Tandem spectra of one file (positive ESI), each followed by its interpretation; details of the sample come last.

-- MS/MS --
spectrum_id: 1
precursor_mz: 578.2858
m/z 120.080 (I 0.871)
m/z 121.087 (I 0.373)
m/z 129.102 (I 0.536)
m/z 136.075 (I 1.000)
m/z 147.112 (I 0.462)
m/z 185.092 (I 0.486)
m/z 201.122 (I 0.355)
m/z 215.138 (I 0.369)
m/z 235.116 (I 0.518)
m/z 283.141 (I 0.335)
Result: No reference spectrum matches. No confident formula. Low-mass fragments fit 147.112 C6H15N2O2+. Eluted at 245 s.

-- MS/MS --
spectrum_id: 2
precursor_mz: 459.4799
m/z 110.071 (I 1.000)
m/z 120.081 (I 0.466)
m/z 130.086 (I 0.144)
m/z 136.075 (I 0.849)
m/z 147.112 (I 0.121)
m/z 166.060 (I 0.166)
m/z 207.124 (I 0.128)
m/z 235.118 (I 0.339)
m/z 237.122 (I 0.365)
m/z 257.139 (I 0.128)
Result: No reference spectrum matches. No confident formula. Eluted at 247 s.

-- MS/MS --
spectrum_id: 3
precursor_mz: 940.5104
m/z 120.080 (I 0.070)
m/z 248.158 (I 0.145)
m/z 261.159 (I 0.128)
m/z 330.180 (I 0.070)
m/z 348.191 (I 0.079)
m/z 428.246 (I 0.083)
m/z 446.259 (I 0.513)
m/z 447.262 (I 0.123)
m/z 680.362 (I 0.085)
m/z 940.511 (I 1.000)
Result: Best ion formula, uncertain: C46H70N9O12+. Eluted at 251 s.

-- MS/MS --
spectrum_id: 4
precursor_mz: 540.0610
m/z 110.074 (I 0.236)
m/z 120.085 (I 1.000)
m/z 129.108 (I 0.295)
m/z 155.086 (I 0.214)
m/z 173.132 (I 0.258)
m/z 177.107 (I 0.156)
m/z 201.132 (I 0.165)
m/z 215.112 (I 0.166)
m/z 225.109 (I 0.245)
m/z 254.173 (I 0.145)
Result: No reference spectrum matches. No confident formula. Low-mass fragments fit 173.132 C13H17+, 155.086 C12H11+. Eluted at 259 s.

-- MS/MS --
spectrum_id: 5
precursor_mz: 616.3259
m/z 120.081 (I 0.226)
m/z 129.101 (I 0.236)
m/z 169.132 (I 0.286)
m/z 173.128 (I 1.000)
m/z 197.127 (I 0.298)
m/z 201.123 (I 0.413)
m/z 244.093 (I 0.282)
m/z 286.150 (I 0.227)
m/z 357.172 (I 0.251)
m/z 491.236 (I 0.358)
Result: Best ion formula, uncertain: C26H46N7O10+. The call may need more than this one scan. Eluted at 260 s.
Assigned peaks: 201.123 C9H17N2O3+; 197.127 C10H17N2O2+; 173.128 C8H17N2O2+; 169.132 C9H17N2O+

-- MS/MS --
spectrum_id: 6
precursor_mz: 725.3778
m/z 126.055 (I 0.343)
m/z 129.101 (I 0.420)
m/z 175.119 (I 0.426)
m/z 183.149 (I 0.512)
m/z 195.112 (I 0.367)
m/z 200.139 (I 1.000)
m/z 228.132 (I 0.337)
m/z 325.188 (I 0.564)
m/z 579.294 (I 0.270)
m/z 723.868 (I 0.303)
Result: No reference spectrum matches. No confident formula. Low-mass fragments fit 126.055 C6H8NO2+. Eluted at 262 s.

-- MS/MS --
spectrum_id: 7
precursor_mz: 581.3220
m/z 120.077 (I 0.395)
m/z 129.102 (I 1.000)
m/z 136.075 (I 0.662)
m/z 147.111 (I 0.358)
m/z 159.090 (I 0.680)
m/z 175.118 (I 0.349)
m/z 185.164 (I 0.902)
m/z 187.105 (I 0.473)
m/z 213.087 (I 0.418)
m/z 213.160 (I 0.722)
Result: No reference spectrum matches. No confident formula. Low-mass fragments fit 147.111 C6H15N2O2+. Eluted at 265 s.

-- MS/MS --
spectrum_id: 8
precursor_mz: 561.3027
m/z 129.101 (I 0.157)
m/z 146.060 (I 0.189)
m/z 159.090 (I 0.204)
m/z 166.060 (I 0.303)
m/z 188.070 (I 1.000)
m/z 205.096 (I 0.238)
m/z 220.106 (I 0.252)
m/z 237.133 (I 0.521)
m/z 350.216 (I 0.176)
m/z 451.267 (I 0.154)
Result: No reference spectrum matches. No confident formula. Eluted at 275 s.

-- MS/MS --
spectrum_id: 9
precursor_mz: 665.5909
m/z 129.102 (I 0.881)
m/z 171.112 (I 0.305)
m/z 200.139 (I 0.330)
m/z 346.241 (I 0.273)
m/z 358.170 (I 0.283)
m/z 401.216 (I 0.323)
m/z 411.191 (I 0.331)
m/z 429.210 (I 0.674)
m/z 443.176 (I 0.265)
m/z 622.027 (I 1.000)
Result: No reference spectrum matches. No confident formula. Eluted at 275 s.

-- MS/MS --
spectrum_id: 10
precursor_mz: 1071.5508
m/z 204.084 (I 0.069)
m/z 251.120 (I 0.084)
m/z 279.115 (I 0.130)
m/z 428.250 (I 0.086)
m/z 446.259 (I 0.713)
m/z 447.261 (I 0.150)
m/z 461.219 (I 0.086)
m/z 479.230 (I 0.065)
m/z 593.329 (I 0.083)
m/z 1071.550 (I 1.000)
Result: Tentatively CSCCC(N)C(=O)NC(Cc1ccccc1)C(=O)NC(CC(C)C)C(=O)NC(CO)C(=O)NC(Cc1ccccc1)C(=O)N1CCCC1C(=O)NC(C(=O)NC(C(=O)NC(CCCCN)C(=O)O)C(C)O)C(C)O or a related isomer (C51H78N10O13S, [M+H]+). Eluted at 280 s.

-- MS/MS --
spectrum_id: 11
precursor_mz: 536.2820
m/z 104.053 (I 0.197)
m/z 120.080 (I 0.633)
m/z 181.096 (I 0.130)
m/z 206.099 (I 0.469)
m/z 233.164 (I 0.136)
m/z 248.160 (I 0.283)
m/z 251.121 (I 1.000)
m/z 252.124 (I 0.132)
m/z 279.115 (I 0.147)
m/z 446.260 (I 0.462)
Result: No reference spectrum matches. No confident formula. Eluted at 281 s.

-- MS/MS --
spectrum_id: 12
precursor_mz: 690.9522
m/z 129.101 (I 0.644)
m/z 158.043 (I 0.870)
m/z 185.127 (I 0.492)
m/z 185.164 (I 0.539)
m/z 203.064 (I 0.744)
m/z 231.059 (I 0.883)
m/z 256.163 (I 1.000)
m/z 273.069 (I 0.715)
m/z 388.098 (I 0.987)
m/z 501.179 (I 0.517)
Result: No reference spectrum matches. No confident formula. Eluted at 288 s.

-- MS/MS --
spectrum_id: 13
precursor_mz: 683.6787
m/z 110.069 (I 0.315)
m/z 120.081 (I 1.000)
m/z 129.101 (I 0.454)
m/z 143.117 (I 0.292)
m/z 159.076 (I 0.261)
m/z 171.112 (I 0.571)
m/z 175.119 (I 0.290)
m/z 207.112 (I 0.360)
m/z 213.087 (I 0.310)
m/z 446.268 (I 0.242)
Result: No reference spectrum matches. No confident formula. Eluted at 299 s.

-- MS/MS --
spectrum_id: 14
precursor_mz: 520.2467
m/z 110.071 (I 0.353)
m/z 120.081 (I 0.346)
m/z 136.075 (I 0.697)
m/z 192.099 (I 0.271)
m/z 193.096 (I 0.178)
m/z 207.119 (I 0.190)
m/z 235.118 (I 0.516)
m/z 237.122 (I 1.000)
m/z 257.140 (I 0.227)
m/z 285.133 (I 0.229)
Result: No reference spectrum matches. No confident formula. Eluted at 305 s.

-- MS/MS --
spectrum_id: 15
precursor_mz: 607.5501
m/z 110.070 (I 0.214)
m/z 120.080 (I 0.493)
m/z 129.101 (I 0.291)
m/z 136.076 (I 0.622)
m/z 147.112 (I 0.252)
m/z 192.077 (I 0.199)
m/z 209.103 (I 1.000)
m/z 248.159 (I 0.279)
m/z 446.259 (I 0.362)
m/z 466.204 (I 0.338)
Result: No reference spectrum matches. No confident formula. Low-mass fragments fit 136.076 C8H10NO+. Often a marker: 136.076 (tyrosine immonium); isomers are possible. Eluted at 325 s.

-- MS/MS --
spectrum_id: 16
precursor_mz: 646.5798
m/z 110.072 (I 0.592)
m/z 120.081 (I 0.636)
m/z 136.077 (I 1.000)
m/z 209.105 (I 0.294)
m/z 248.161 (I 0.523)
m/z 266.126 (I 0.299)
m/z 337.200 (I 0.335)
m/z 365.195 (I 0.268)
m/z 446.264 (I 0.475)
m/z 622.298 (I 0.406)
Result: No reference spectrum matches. No confident formula. Eluted at 329 s.

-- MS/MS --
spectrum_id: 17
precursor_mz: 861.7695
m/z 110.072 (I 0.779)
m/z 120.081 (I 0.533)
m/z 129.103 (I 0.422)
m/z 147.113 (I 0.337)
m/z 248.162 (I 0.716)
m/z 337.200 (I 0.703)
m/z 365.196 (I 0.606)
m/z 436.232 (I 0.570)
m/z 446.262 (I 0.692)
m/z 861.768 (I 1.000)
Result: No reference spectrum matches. No confident formula. Eluted at 329 s.

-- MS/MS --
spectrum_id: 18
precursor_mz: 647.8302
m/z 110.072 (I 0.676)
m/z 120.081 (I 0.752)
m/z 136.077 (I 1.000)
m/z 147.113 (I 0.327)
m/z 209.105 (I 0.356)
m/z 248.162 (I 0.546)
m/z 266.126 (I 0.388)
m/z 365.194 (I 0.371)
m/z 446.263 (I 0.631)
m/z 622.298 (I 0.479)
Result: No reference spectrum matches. No confident formula. Low-mass fragments fit 136.077 C8H10NO+. Often a marker: 136.077 (tyrosine immonium); isomers are possible. Eluted at 330 s.

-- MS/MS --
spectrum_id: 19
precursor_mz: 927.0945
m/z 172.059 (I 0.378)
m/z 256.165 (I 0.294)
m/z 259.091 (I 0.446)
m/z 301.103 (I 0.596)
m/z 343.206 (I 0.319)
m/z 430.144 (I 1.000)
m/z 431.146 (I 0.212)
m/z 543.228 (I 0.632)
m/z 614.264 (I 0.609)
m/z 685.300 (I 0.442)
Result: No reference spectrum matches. No confident formula. Eluted at 339 s.

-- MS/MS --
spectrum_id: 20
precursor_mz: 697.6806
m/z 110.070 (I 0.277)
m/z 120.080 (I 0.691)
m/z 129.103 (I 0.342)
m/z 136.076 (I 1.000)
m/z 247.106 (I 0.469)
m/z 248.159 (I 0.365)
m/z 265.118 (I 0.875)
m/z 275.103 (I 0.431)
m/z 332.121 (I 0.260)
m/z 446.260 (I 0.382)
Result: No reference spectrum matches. Formula candidates: C43H89N2O4+ 0.45. Eluted at 341 s.

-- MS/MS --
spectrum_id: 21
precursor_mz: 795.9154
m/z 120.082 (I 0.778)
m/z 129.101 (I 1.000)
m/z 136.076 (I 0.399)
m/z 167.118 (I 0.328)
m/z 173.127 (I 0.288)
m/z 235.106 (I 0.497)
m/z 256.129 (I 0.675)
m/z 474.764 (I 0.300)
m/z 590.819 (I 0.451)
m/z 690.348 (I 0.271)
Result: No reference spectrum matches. No confident formula. Eluted at 343 s.

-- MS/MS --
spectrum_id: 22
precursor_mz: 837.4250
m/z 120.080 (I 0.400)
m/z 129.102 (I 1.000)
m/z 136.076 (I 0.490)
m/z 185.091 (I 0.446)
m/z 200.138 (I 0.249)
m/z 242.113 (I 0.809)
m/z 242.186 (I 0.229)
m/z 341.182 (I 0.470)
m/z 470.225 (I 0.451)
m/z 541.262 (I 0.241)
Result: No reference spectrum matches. No confident formula. Eluted at 349 s.

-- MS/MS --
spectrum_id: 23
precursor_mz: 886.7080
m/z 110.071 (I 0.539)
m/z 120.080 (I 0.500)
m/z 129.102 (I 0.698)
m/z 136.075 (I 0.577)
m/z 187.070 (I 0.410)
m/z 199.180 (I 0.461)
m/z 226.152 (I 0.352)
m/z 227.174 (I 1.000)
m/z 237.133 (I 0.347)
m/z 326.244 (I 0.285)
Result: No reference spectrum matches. No confident formula. Eluted at 352 s.

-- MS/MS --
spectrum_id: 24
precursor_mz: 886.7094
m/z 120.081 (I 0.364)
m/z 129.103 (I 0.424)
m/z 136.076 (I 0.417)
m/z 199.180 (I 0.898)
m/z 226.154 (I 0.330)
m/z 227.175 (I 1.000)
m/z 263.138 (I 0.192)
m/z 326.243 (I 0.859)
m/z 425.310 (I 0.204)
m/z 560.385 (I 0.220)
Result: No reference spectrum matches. No confident formula. Low-mass fragments fit 136.076 C8H10NO+. Often a marker: 136.076 (tyrosine immonium); isomers are possible. Eluted at 362 s.

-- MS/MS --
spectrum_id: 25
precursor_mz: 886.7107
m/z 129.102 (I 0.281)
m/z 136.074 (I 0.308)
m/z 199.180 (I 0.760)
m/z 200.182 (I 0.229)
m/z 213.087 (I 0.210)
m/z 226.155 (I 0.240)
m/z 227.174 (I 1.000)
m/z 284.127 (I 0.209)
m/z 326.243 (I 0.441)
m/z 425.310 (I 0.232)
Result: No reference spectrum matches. No confident formula. Eluted at 363 s.

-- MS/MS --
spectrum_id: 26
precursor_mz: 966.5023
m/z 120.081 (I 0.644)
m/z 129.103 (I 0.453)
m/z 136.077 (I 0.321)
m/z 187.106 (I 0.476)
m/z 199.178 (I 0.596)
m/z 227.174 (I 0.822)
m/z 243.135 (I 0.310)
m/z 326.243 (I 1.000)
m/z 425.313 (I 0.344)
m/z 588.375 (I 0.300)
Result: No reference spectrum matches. No confident formula. Eluted at 381 s.

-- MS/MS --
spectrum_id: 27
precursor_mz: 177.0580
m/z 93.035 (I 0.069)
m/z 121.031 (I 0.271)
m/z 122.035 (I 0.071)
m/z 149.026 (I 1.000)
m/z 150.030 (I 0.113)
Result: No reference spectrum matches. Formula candidates: C7H13O3S+ 0.45. Neutral losses: C2H4 to 149.026. Eluted at 404 s.

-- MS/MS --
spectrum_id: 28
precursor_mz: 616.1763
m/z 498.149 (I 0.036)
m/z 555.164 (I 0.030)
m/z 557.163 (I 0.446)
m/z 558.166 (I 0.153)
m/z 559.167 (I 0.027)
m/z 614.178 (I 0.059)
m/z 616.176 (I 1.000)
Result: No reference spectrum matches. Formula candidates: C28H30N3O13+ 0.26. Eluted at 431 s.

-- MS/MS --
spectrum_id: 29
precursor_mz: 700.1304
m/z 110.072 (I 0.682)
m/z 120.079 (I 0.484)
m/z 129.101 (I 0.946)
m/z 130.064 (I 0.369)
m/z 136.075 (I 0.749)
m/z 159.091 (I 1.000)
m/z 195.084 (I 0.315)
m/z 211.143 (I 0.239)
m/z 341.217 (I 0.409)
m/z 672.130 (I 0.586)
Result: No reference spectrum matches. No confident formula. Eluted at 438 s.

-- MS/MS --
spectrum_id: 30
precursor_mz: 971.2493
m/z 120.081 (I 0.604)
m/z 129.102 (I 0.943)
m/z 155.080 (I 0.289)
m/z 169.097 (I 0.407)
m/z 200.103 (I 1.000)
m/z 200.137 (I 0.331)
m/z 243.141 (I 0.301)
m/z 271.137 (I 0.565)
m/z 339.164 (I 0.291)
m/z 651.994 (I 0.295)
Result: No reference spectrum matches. No confident formula. Eluted at 455 s.

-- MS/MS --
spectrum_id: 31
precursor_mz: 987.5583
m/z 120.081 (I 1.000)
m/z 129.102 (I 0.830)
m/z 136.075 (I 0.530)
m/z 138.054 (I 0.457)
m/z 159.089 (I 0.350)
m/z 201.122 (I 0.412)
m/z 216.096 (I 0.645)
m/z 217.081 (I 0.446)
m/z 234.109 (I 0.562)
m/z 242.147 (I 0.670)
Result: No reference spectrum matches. No confident formula. Eluted at 471 s.

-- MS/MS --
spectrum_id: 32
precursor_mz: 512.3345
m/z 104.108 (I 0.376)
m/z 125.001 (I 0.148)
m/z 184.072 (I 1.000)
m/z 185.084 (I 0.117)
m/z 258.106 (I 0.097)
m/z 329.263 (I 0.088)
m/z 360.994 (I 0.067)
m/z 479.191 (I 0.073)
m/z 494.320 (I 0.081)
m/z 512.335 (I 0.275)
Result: Best ion formula, uncertain: C24H51NO8P+. Class: Glycerophospholipids. Eluted at 483 s.
Assigned peaks: 512.335 precursor; 494.320 C24H49NO7P+ loss of H2O; 184.072 C5H15NO4P+; 104.108 C5H14NO+

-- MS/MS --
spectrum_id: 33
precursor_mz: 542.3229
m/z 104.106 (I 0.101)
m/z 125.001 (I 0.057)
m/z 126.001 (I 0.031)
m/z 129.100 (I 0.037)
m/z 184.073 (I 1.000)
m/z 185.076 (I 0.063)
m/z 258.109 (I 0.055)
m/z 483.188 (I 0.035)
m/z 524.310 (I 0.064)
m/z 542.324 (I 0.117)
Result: Likely the lipid LPC 20:5 (C28H48NO7P, [M+H]+). Eluted at 488 s.
Assigned peaks: 542.324 precursor; 524.310 C28H47NO6P+ loss of H2O; 258.109 C8H21NO6P+; 184.073 C5H15NO4P+; 104.106 C5H14NO+

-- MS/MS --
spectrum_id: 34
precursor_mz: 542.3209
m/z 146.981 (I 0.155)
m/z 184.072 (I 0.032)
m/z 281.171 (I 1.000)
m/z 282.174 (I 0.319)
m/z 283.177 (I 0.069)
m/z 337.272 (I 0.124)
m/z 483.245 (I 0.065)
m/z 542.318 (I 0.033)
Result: Best ion formula, uncertain: C28H49NO7P+. A better scan would help confirm this. Some main peaks are unassigned, so the spectrum may be mixed. Eluted at 501 s.

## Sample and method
Source: Homo sapiens
Mass spectrometer: maXis
Method: aqueous extract, maXis
Material: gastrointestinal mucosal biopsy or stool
Project: Human dataset
